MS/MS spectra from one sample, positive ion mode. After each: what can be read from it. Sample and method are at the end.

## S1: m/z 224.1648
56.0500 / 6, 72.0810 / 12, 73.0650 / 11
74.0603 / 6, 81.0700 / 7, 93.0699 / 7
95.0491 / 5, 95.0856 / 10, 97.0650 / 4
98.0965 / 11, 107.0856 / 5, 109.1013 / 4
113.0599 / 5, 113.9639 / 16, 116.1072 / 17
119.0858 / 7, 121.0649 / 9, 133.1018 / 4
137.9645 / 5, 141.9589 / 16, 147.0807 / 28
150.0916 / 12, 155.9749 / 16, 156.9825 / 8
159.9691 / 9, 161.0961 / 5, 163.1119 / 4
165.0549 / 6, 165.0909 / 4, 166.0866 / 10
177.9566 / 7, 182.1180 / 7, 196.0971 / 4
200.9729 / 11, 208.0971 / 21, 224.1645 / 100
Tentatively Toliprolol, Cc1cccc(OCC(O)CNC(C)C)c1 (C13H21NO2, [M+H]+). Likely class: Phenol ethers. Estimated probability 0.58. Elutes at 2.8 min.
Ranked candidates for C13H21NO2 [M+H]+: 0.58 Toliprolol, Cc1cccc(OCC(O)CNC(C)C)c1; 0.13 1-(4-methylphenoxy)-3-(propan-2-ylamino)propan-2-ol, Cc1ccc(OCC(O)CNC(C)C)cc1; 0.29 none of these
Peaks: 56.0500 C3H6N+; 72.0810 C4H10N+; 73.0650 C4H9O+; 74.0603 C3H8NO+; 81.0700 C6H9+; 93.0699 C7H9+; 95.0491 C6H7O+; 95.0856 C7H11+; 97.0650 C6H9O+; 98.0965 C6H12N+; 107.0856 C8H11+; 109.1013 C8H13+; 113.0599 C6H9O2+; 116.1072 C6H14NO+; 119.0858 C9H11+; 121.0649 C8H9O+; 133.1018 C10H13+; 147.0807 C10H11O+; 150.0916 C9H12NO+; 161.0961 C11H13O+; 163.1119 C11H15O+; 165.0909 C10H13O2+; 166.0866 C9H12NO2+; 182.1180 C10H16NO2+; 224.1645 C13H22NO2+ precursor

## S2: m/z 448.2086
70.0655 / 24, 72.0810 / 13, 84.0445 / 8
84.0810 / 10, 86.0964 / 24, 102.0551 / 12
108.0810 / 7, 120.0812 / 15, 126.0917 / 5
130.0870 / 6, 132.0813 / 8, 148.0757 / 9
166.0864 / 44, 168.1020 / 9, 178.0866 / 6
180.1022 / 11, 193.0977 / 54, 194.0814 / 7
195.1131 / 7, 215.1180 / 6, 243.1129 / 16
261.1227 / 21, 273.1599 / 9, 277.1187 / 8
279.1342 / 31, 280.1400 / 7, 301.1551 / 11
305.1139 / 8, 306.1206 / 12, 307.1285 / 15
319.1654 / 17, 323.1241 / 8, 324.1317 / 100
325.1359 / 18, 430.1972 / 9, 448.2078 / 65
Precursor loses C5H7NO3 to 319.1654. Formula candidates: C22H30N3O7+ 0.85. If right, neutral C22H29N3O7, [M+H]+. Assuming C22H30N3O7+: main product ions: 430.1972 C22H28N3O6+, 323.1241 C15H19N2O6+, 319.1654 C17H23N2O4+, 307.1285 C15H19N2O5+, 305.1139 C15H17N2O5+, 301.1551 C17H21N2O3+, 279.1342 C14H19N2O4+, 277.1187 C14H17N2O4+, 273.1599 C16H21N2O2+, 261.1227 C14H17N2O3+, 243.1129 C14H15N2O2+, 215.1180 C13H15N2O+, 195.1131 C10H15N2O2+, 194.0814 C10H12NO3+, 193.0977 C10H13N2O2+, 180.1022 C10H14NO2+, 178.0866 C10H12NO2+, 168.1020 C9H14NO2+, 166.0864 C9H12NO2+, 148.0757 C9H10NO+, 132.0813 C9H10N+, 130.0870 C6H12NO2+, 126.0917 C7H12NO+, 120.0812 C8H10N+, 108.0810 C7H10N+, 102.0551 C4H8NO2+, 86.0964 C5H12N+, 84.0810 C5H10N+, 84.0445 C4H6NO+, 72.0810 C4H10N+, 70.0655 C4H8N+. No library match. Elutes at 2.8 min.

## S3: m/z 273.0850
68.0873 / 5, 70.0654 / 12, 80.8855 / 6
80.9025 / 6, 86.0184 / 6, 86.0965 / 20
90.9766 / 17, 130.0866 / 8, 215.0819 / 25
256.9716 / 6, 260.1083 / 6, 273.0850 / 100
Tentative composition C12H14N2NaO4+. Elutes at 1.8 min.

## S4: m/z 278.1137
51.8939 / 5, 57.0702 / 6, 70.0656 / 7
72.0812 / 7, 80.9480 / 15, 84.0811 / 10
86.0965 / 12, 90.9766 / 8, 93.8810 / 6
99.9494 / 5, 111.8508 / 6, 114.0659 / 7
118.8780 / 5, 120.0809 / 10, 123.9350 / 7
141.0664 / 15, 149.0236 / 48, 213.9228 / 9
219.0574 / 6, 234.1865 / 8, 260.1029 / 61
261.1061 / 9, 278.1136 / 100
Tentative composition C13H16N3O4+. Estimated probability 0.51. Elutes at 1.8 min.
Peaks: 57.0702 C4H9+; 70.0656 C4H8N+; 72.0812 C4H10N+; 84.0811 C5H10N+; 86.0965 C5H12N+; 114.0659 C4H8N3O+; 120.0809 C8H10N+; 141.0664 C6H9N2O2+; 149.0236 C8H5O3+; 260.1029 C13H14N3O3+; 278.1136 C13H16N3O4+ precursor

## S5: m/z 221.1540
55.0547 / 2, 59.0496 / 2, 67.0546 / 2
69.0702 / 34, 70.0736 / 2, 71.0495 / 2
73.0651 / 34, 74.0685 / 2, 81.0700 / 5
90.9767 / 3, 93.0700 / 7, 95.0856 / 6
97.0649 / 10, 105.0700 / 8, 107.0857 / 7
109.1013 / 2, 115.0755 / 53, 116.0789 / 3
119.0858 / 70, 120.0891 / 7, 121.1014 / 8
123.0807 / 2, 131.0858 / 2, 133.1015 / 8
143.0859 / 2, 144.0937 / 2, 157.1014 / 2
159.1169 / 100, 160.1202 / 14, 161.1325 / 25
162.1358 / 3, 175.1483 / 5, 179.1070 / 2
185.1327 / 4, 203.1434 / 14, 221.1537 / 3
Ion C14H21O2+, likely [M+H]+ of C14H20O2; structure open. Estimated probability 0.90. Elutes at 2.8 min.
Peaks: 69.0702 C5H9+; 73.0651 C4H9O+; 81.0700 C6H9+; 93.0700 C7H9+; 95.0856 C7H11+; 97.0649 C6H9O+; 105.0700 C8H9+; 107.0857 C8H11+; 115.0755 C6H11O2+; 119.0858 C9H11+; 121.1014 C9H13+; 133.1015 C10H13+; 159.1169 C12H15+; 161.1325 C12H17+; 175.1483 C13H19+; 203.1434 C14H19O+; 221.1537 C14H21O2+ precursor

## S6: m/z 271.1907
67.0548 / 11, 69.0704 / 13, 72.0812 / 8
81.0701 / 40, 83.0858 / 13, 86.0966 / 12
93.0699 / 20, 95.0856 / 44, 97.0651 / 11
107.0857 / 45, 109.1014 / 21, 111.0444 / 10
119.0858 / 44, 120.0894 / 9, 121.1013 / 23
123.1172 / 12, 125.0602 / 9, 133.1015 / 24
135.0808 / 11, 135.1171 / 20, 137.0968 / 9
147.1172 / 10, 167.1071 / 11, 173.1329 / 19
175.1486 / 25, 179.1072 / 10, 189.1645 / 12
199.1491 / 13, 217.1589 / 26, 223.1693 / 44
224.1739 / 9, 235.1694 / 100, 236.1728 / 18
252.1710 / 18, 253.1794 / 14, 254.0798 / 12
Precursor loses H2O to 253.1794, 2 H2O to 235.1694, 3 H2O to 217.1589. Small ions: 137.0968 C9H13O+, 135.1171 C10H15+, 125.0602 C7H9O2+, 123.1172 C9H15+, 121.1013 C9H13+, 111.0444 C6H7O2+, 109.1014 C8H13+, 107.0857 C8H11+, 97.0651 C6H9O+, 95.0856 C7H11+, 93.0699 C7H9+, 86.0966 C5H12N+, 83.0858 C6H11+, 81.0701 C6H9+, 72.0812 C4H10N+, 69.0704 C5H9+, 67.0548 C5H7+. No confident formula. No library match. Elutes at 2.8 min.

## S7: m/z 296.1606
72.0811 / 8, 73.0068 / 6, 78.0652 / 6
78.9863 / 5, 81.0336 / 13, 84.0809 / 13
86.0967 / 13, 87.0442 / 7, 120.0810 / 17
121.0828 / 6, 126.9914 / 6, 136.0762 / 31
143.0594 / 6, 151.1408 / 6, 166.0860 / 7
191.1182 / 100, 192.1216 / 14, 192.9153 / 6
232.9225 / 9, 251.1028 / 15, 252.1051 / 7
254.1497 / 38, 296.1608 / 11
Tentative composition C14H22N3O4+. Estimated probability 0.66. Elutes at 1.6 min.
Ranked candidates for C14H18N2O4 [M+NH4]+: 0.15 2-(2-acetamidopropanoylamino)-3-phenylpropanoic acid, CC(=O)NC(C)C(=O)NC(Cc1ccccc1)C(=O)O; 0.85 none of these
Peaks: 72.0811 C4H10N+; 81.0336 C5H5O+; 84.0809 C5H10N+; 86.0967 C5H12N+; 87.0442 C4H7O2+; 120.0810 C8H10N+; 136.0762 C8H10NO+; 166.0860 C9H12NO2+; 191.1182 C11H15N2O+; 251.1028 C12H15N2O4+; 254.1497 C12H20N3O3+; 296.1608 C14H22N3O4+ precursor

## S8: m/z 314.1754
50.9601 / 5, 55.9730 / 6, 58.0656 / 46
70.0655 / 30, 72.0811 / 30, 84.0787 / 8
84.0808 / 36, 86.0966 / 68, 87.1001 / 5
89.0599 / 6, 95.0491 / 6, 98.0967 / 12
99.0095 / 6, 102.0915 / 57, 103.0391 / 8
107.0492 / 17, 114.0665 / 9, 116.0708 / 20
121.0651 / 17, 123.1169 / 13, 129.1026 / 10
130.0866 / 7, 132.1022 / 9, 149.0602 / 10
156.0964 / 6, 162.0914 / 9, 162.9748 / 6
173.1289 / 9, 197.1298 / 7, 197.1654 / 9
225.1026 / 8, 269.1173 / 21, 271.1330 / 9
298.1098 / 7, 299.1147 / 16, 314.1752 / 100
[M]+ of C19H24NO3; a weak lead is Lotusine, COc1cc2c(cc1O)CC[N+](C)(C)C2Cc1ccc(O)cc1 or something close to it. Likely class: Isoquinolines and derivatives. Estimated probability 0.58. Elutes at 2.1 min.
Ranked candidates: 0.24 Oblongine, COc1ccc2c(c1O)C(Cc1ccc(O)cc1)[N+](C)(C)CC2 as [M]+; 0.19 Lotusine, COc1cc2c(cc1O)CC[N+](C)(C)C2Cc1ccc(O)cc1 as [M]+; 0.04 Magnocurarine, COc1cc2c(cc1O)C(Cc1ccc([O-])cc1)[N+](C)(C)CC2 as [M]+; 0.53 none of these
Peaks: 58.0656 C3H8N+; 70.0655 C4H8N+; 72.0811 C4H10N+; 84.0808 C5H10N+; 86.0966 C5H12N+; 95.0491 C6H7O+; 98.0967 C6H12N+; 102.0915 C5H12NO+; 103.0391 C4H7O3+; 107.0492 C7H7O+; 116.0708 C5H10NO2+; 121.0651 C8H9O+; 123.1169 C9H15+; 130.0866 C6H12NO2+; 132.1022 C6H14NO2+; 149.0602 C9H9O2+; 162.0914 C10H12NO+; 269.1173 C17H17O3+; 271.1330 C17H19O3+; 314.1752 C19H24NO3+ precursor

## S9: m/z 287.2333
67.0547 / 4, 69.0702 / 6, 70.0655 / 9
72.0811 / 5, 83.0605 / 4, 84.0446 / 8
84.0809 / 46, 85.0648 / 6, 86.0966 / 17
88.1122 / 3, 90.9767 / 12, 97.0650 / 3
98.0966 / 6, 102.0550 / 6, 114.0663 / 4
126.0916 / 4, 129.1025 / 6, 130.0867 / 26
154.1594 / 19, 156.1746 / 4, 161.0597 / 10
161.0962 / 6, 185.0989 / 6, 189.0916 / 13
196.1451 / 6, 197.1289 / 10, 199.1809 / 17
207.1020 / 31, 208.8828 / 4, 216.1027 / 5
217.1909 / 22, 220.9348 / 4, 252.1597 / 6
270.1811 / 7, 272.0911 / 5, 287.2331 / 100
Small ions: 156.1746 C10H22N+, 154.1594 C10H20N+, 130.0867 C6H12NO2+, 129.1025 C6H13N2O+, 126.0916 C7H12NO+, 102.0550 C4H8NO2+, 98.0966 C6H12N+, 97.0650 C6H9O+, 88.1122 C5H14N+, 86.0966 C5H12N+, 85.0648 C5H9O+, 84.0809 C5H10N+, 84.0446 C4H6NO+, 83.0605 C4H7N2+, 72.0811 C4H10N+, 70.0655 C4H8N+, 69.0702 C5H9+, 67.0547 C5H7+. No confident formula. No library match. Elutes at 2.5 min.

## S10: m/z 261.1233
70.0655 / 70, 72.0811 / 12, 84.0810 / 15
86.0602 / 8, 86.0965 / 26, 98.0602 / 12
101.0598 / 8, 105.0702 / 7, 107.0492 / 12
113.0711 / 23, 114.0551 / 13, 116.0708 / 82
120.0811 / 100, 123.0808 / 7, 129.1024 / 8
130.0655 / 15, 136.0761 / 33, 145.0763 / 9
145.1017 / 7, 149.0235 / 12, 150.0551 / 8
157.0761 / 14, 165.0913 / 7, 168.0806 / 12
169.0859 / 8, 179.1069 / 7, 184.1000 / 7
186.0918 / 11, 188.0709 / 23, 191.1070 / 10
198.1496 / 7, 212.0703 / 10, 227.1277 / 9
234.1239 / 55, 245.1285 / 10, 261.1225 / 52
Ion C14H17N2O3+, likely [M+H]+ of C14H16N2O3; structure open. Estimated probability 0.82. Elutes at 2.3 min.
Peaks: 70.0655 C4H8N+; 72.0811 C4H10N+; 84.0810 C5H10N+; 86.0602 C4H8NO+; 86.0965 C5H12N+; 98.0602 C5H8NO+; 101.0598 C5H9O2+; 105.0702 C8H9+; 107.0492 C7H7O+; 113.0711 C5H9N2O+; 114.0551 C5H8NO2+; 116.0708 C5H10NO2+; 120.0811 C8H10N+; 123.0808 C8H11O+; 129.1024 C6H13N2O+; 130.0655 C9H8N+; 136.0761 C8H10NO+; 145.0763 C9H9N2+; 145.1017 C11H13+; 149.0235 C8H5O3+; 150.0551 C8H8NO2+; 157.0761 C10H9N2+; 165.0913 C10H13O2+; 168.0806 C12H10N+; 169.0859 C9H13O3+; 179.1069 C11H15O2+; 186.0918 C12H12NO+; 188.0709 C11H10NO2+; 191.1070 C12H15O2+; 212.0703 C13H10NO2+; 261.1225 C14H17N2O3+ precursor

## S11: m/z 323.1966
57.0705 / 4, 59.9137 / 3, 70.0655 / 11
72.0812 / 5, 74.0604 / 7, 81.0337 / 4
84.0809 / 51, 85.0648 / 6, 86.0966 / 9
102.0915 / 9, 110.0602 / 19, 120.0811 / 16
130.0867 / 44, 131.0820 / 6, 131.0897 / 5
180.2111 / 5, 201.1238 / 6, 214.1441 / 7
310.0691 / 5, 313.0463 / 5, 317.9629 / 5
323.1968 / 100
Tentative composition C17H27N2O4+. Estimated probability 0.73. Elutes at 1.2 min.
Peaks: 57.0705 C4H9+; 70.0655 C4H8N+; 72.0812 C4H10N+; 74.0604 C3H8NO+; 81.0337 C5H5O+; 84.0809 C5H10N+; 85.0648 C5H9O+; 86.0966 C5H12N+; 102.0915 C5H12NO+; 110.0602 C6H8NO+; 120.0811 C8H10N+; 130.0867 C6H12NO2+; 131.0820 C5H11N2O2+; 201.1238 C9H17N2O3+; 214.1441 C11H20NO3+; 323.1968 C17H27N2O4+ precursor

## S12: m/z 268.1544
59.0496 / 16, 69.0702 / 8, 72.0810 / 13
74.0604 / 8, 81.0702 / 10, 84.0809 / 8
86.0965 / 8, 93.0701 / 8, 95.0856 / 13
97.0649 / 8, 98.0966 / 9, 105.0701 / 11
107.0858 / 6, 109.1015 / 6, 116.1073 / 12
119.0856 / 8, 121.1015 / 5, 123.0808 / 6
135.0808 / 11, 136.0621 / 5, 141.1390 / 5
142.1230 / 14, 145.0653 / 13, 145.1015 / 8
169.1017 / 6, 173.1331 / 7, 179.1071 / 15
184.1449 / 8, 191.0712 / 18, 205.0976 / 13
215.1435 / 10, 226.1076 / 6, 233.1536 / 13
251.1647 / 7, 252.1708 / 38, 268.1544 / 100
Tentative composition C14H22NO4+. Estimated probability 0.73. Elutes at 2.8 min.
Peaks: 59.0496 C3H7O+; 69.0702 C5H9+; 72.0810 C4H10N+; 74.0604 C3H8NO+; 81.0702 C6H9+; 84.0809 C5H10N+; 86.0965 C5H12N+; 93.0701 C7H9+; 95.0856 C7H11+; 97.0649 C6H9O+; 98.0966 C6H12N+; 105.0701 C8H9+; 107.0858 C8H11+; 109.1015 C8H13+; 116.1073 C6H14NO+; 119.0856 C9H11+; 121.1015 C9H13+; 123.0808 C8H11O+; 135.0808 C9H11O+; 142.1230 C8H16NO+; 145.0653 C10H9O+; 145.1015 C11H13+; 169.1017 C13H13+; 173.1331 C13H17+; 179.1071 C11H15O2+; 191.0712 C11H11O3+; 226.1076 C11H16NO4+; 268.1544 C14H22NO4+ precursor

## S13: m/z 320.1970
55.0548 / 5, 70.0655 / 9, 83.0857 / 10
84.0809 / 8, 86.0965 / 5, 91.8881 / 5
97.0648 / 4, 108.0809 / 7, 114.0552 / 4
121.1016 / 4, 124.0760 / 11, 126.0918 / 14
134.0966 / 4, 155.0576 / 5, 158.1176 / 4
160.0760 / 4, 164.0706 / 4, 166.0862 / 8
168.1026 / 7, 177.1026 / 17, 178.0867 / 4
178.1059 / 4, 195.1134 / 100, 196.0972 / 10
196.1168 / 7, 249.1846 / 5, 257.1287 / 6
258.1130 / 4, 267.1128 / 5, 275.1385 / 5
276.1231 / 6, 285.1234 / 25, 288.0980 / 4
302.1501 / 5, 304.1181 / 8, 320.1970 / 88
Small ions: 168.1026 C9H14NO2+, 126.0918 C7H12NO+, 124.0760 C7H10NO+, 108.0809 C7H10N+, 84.0809 C5H10N+, 83.0857 C6H11+, 70.0655 C4H8N+, 55.0548 C4H7+. Formula candidates: C17H26N3O3+ 0.40. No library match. Elutes at 2.8 min.

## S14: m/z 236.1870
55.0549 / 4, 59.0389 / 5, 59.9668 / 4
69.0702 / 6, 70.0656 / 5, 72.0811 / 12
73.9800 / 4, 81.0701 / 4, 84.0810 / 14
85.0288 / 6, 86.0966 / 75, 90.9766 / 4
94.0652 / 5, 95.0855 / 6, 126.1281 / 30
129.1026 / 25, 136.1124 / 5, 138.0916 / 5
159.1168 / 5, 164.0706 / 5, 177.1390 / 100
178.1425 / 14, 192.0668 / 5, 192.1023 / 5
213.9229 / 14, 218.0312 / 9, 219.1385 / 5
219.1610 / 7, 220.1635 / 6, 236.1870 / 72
Tentative composition C12H22N5+. This spectrum alone may not be enough to confirm it. Estimated probability 0.83. Elutes at 2.4 min.
Peaks: 69.0702 C5H9+; 70.0656 C4H8N+; 72.0811 C4H10N+; 84.0810 C5H10N+; 86.0966 C5H12N+; 94.0652 C6H8N+; 95.0855 C7H11+; 126.1281 C8H16N+; 136.1124 C9H14N+; 177.1390 C11H17N2+; 219.1610 C12H19N4+; 236.1870 C12H22N5+ precursor

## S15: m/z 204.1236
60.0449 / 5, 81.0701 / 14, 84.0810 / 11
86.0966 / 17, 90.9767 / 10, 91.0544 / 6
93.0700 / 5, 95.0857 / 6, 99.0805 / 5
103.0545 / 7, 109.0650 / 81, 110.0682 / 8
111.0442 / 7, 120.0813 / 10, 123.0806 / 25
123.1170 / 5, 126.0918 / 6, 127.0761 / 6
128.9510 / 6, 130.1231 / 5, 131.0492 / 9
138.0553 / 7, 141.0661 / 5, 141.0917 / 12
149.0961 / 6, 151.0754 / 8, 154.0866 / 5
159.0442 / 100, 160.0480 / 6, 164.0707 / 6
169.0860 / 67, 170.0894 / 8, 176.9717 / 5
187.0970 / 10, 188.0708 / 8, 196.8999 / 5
Ion C9H18NO4+, likely [M+NH4]+ of C9H14O4; structure open. Estimated probability 0.96. Elutes at 2.3 min.
Ranked candidates for C9H14O4 [M+NH4]+: 0.18 1,1-Cyclopentanediacetic acid, O=C(O)CC1(CC(=O)O)CCCC1; 0.82 none of these
Peaks: 81.0701 C6H9+; 91.0544 C7H7+; 93.0700 C7H9+; 95.0857 C7H11+; 99.0805 C6H11O+; 103.0545 C8H7+; 109.0650 C7H9O+; 111.0442 C6H7O2+; 123.0806 C8H11O+; 127.0761 C7H11O2+; 141.0917 C8H13O2+; 151.0754 C9H11O2+; 154.0866 C8H12NO2+; 169.0860 C9H13O3+; 187.0970 C9H15O4+
